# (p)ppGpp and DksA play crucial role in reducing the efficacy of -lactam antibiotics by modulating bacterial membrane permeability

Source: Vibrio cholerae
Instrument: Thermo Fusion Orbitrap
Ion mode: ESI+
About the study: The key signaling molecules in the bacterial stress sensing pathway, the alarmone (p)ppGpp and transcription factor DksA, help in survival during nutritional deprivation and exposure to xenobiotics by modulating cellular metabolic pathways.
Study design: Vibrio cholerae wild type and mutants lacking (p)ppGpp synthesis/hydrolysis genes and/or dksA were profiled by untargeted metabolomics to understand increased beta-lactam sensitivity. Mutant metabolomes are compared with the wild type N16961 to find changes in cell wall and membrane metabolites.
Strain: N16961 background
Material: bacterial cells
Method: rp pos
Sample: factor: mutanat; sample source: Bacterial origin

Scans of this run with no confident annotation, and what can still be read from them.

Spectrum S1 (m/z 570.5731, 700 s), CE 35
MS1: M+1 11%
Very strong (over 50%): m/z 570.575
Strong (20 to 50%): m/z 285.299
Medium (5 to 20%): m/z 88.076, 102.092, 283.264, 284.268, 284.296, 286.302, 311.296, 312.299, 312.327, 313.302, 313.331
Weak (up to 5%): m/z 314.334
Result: Tentative composition C36H74NO3+. What was isolated is the M+2 isotope of that ion.

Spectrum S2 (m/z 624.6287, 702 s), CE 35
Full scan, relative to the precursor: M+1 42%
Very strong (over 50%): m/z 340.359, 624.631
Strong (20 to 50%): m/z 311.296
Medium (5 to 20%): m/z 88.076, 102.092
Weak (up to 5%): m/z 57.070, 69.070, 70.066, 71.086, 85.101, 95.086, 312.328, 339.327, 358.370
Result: [M+H]+ of C40H81NO3; a weak lead is 2-[2-hydroxyethyl(octadecyl)amino]ethyl octadecanoate, CCCCCCCCCCCCCCCCCCN(CCO)CCOC(=O)CCCCCCCCCCCCCCCCC or something close to it. Likely class: Fatty Acyls. (p = 0.69).
Annotated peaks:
57.070 C4H9+
70.066 C4H8N+
71.086 C5H11+
88.076 C4H10NO+
102.092 C5H12NO+
311.296 C20H39O2+
340.359 C22H46NO+
358.370 C22H48NO2+
624.631 precursor
Chance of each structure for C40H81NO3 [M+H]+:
2-[2-hydroxyethyl(octadecyl)amino]ethyl octadecanoate, CCCCCCCCCCCCCCCCCCN(CCO)CCOC(=O)CCCCCCCCCCCCCCCCC: 0.69
not listed: 0.31

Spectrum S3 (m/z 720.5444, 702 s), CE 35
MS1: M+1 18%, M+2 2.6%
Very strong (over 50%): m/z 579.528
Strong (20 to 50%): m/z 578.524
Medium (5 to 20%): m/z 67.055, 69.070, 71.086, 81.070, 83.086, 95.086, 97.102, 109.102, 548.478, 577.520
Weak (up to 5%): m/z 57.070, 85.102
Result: Precursor loses C2H8NO4P to 579.528. Small ions: 109.102 C8H13+, 97.102 C7H13+, 95.086 C7H11+, 83.086 C6H11+, 81.070 C6H9+, 71.086 C5H11+, 69.070 C5H9+, 67.055 C5H7+.

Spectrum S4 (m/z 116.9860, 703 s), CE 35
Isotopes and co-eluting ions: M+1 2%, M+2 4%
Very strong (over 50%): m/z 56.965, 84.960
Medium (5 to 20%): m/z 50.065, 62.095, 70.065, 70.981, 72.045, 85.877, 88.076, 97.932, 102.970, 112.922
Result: Likely inorganic or metal-containing ion. (p = 0.80)

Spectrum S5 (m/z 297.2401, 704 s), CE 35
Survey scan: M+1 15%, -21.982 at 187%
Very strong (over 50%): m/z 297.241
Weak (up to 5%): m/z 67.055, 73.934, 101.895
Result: Ion formula C16H34NaO3+; adduct and structure open. This ion alone may not settle the call.

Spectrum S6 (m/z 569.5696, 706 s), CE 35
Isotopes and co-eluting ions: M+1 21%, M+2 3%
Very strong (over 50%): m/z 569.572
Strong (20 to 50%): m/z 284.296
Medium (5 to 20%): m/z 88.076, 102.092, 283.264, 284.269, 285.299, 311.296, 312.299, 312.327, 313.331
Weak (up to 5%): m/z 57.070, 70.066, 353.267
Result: Ion formula C36H74NO3+; adduct and structure open. Likely class: Fatty Acyls. What was isolated is the M+1 isotope of that ion. (p = 0.97)

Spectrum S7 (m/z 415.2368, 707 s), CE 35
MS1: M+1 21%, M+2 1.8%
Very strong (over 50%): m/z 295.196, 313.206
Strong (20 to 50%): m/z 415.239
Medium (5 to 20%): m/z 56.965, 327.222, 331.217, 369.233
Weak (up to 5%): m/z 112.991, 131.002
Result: Formula candidates: C19H35N4O4S+, score 0.09. Precursor loses CH2O2 to 369.233.

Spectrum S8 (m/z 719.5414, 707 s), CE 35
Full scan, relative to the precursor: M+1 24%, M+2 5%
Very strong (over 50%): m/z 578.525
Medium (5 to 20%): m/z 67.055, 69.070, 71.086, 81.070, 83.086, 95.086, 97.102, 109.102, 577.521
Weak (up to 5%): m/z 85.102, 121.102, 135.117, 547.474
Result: Ion formula C39H77NO8P+; adduct and structure open. What was isolated is the M+1 isotope of that ion.

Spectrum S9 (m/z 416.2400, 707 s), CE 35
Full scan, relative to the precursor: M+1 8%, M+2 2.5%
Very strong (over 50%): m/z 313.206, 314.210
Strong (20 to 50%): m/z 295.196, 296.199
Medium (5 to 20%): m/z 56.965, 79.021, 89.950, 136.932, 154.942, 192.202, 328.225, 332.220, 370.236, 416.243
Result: Precursor loses CH2O2 to 370.236.

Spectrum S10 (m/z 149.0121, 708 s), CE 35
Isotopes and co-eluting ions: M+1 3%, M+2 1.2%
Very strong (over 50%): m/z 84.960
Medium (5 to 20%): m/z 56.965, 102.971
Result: Probably not a sample metabolite as such: calcium adduct ion, CaC3H9O4+. (p = 0.96)

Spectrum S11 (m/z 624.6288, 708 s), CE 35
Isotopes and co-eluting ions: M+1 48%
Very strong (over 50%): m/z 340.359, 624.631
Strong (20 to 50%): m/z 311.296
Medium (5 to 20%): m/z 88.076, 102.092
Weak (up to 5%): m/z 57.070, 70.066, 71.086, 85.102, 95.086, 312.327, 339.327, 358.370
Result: [M+H]+ of C40H81NO3; a weak lead is 2-[2-hydroxyethyl(octadecyl)amino]ethyl octadecanoate, CCCCCCCCCCCCCCCCCCN(CCO)CCOC(=O)CCCCCCCCCCCCCCCCC or something close to it. Likely class: Fatty Acyls. (p = 0.69).
Annotated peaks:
57.070 C4H9+
70.066 C4H8N+
71.086 C5H11+
88.076 C4H10NO+
102.092 C5H12NO+
311.296 C20H39O2+
340.359 C22H46NO+
358.370 C22H48NO2+
624.631 precursor
Chance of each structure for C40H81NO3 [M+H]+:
2-[2-hydroxyethyl(octadecyl)amino]ethyl octadecanoate, CCCCCCCCCCCCCCCCCCN(CCO)CCOC(=O)CCCCCCCCCCCCCCCCC: 0.69
not listed: 0.31

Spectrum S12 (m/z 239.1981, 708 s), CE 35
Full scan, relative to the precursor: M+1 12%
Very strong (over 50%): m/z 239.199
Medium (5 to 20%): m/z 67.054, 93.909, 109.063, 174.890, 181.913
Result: Tentatively Valeraldehyde dibutyl acetal, CCCCOC(CCCC)OCCCC (C13H28O2, [M+Na]+).

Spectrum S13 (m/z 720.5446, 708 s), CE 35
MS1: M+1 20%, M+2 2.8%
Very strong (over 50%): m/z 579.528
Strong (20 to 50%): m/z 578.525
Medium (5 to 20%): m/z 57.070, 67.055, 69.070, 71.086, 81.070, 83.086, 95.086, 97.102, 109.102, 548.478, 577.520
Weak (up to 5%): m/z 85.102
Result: Precursor loses C2H8NO4P to 579.528. Small ions: 109.102 C8H13+, 97.102 C7H13+, 95.086 C7H11+, 83.086 C6H11+, 81.070 C6H9+, 71.086 C5H11+, 69.070 C5H9+, 67.055 C5H7+, 57.070 C4H9+.

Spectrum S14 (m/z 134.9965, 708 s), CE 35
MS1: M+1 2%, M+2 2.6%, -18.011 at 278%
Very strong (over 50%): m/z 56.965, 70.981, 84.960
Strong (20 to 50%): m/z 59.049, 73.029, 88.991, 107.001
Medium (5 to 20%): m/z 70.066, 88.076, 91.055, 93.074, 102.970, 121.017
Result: Likely metal adduct ion. (p = 0.85)

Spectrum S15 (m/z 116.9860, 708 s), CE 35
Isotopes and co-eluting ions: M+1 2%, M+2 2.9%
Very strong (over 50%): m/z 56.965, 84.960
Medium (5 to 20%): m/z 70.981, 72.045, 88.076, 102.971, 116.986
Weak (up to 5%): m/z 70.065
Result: Likely inorganic or metal-containing ion. (p = 0.80)

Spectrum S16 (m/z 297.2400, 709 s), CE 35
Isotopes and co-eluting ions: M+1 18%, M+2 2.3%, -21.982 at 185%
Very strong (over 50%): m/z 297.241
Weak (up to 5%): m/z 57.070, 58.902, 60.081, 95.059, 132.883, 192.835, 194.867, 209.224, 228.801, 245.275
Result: Ion formula C16H34NaO3+; adduct and structure open. This ion alone may not settle the call.

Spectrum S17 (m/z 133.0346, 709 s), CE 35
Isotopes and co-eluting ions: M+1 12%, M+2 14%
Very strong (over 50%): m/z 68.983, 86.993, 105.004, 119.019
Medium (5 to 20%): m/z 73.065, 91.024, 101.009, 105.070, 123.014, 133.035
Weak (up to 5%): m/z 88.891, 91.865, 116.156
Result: Probably not a sample metabolite as such: magnesium adduct ion, MgC3H9O4+. (p = 0.97)

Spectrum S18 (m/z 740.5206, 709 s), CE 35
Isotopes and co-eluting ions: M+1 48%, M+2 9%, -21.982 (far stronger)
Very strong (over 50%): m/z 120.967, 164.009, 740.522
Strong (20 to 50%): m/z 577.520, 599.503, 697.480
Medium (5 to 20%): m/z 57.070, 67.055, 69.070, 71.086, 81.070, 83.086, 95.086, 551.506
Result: C39H76NNaO8P+; most likely C39H76NO8P as [M+Na]+. No structure assigned. (p = 0.87).
Annotated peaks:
57.070 C4H9+
67.055 C5H7+
69.070 C5H9+
71.086 C5H11+
81.070 C6H9+
83.086 C6H11+
95.086 C7H11+
164.009 C2H8NNaO4P+
551.506 C35H67O4+ (loss of C4H9NNaO4P)
599.503 C37H68NaO4+ (loss of C2H8NO4P)
697.480 C37H71NaO8P+ (loss of C2H5N)
740.522 precursor

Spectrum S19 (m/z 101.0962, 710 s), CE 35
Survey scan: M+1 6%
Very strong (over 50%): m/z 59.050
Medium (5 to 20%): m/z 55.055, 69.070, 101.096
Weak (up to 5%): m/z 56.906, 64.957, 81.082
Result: C6H13O+; most likely C6H12O as [M+H]+. No structure assigned. Likely class: Organooxygen compounds. (p = 0.86).
Annotated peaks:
55.055 C4H7+ (loss of C2H6O)
59.050 C3H7O+ (loss of C3H6)
69.070 C5H9+ (loss of CH4O)
101.096 precursor
Chance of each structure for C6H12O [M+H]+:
Methyl isobutyl ketone, CC(=O)CC(C)C: 0.30
1-methoxypent-1-ene, CCCC=COC: 0.21
1-methoxy-3-methylbut-1-ene, COC=CC(C)C: 0.07
not listed: 0.42

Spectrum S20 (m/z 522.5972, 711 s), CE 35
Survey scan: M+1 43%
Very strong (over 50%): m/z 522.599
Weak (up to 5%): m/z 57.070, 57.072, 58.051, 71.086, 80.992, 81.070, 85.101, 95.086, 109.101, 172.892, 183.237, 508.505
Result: Ion formula C36H76N+; adduct and structure open.

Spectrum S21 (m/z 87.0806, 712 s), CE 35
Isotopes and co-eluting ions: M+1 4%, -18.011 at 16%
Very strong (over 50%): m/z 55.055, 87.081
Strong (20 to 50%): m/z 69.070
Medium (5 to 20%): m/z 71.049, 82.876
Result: C5H11O+; most likely C5H10O as [M+H]+. No structure assigned. Likely class: Organooxygen compounds. (p = 0.82).
Annotated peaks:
55.055 C4H7+ (loss of CH4O)
69.070 C5H9+ (loss of H2O)
71.049 C4H7O+ (loss of CH4)
87.081 precursor
Chance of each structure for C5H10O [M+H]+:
2-Pentanone, CCCC(C)=O: 0.34
3-Pentanone, CCC(=O)CC: 0.11
Methyl isopropyl ketone, CC(=O)C(C)C: 0.06
not listed: 0.49

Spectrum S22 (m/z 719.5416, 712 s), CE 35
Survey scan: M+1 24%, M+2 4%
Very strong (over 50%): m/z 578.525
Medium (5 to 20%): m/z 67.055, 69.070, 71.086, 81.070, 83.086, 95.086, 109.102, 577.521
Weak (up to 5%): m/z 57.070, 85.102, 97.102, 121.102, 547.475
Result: Ion formula C39H77NO8P+; adduct and structure open. What was isolated is the M+1 isotope of that ion.

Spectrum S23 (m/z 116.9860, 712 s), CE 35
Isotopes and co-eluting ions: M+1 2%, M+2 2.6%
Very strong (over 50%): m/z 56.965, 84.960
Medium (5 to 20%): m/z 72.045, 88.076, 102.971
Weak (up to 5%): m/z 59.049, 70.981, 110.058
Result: Likely inorganic or metal-containing ion. (p = 0.80)

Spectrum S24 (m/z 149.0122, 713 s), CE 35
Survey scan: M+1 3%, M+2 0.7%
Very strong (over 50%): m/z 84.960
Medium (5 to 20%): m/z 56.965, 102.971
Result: Probably not a sample metabolite as such: calcium adduct ion, CaC3H9O4+. (p = 0.96)

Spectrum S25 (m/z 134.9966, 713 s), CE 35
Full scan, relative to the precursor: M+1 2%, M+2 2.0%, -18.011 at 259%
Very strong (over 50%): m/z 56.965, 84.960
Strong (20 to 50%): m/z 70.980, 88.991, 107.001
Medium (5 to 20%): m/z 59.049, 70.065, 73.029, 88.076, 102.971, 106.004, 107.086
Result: Likely metal adduct ion. (p = 0.85)

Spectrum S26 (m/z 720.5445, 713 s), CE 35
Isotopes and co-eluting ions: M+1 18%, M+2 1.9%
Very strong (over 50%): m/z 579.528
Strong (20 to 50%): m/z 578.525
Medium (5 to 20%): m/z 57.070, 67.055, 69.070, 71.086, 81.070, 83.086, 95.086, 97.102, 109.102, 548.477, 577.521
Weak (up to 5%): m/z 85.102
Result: Precursor loses C2H8NO4P to 579.528. Small ions: 109.102 C8H13+, 97.102 C7H13+, 95.086 C7H11+, 83.086 C6H11+, 81.070 C6H9+, 71.086 C5H11+, 69.070 C5H9+, 67.055 C5H7+, 57.070 C4H9+.

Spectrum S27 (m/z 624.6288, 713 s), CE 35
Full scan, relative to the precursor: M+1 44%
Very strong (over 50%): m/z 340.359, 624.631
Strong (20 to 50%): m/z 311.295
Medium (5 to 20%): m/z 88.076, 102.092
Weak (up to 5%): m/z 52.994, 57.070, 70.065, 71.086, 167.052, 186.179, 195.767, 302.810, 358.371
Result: [M+H]+ of C40H81NO3; a weak lead is 2-[2-hydroxyethyl(octadecyl)amino]ethyl octadecanoate, CCCCCCCCCCCCCCCCCCN(CCO)CCOC(=O)CCCCCCCCCCCCCCCCC or something close to it. Likely class: Fatty Acyls. (p = 0.68).
Annotated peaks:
57.070 C4H9+
70.065 C4H8N+
71.086 C5H11+
88.076 C4H10NO+
102.092 C5H12NO+
311.295 C20H39O2+
340.359 C22H46NO+
624.631 precursor
Chance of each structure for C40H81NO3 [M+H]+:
2-[2-hydroxyethyl(octadecyl)amino]ethyl octadecanoate, CCCCCCCCCCCCCCCCCCN(CCO)CCOC(=O)CCCCCCCCCCCCCCCCC: 0.68
not listed: 0.32

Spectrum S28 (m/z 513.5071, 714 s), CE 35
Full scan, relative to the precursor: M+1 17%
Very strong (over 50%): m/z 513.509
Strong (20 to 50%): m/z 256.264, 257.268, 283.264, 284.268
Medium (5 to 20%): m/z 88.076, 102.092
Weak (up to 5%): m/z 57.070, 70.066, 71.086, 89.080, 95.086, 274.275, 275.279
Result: Ion formula C32H66NO3+; adduct and structure open. What was isolated is the M+1 isotope of that ion. (p = 0.91)

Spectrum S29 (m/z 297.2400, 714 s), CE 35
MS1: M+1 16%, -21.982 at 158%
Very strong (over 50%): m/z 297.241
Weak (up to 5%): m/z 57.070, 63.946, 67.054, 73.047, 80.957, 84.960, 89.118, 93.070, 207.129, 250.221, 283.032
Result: Ion formula C16H34NaO3+; adduct and structure open. This ion alone may not settle the call.
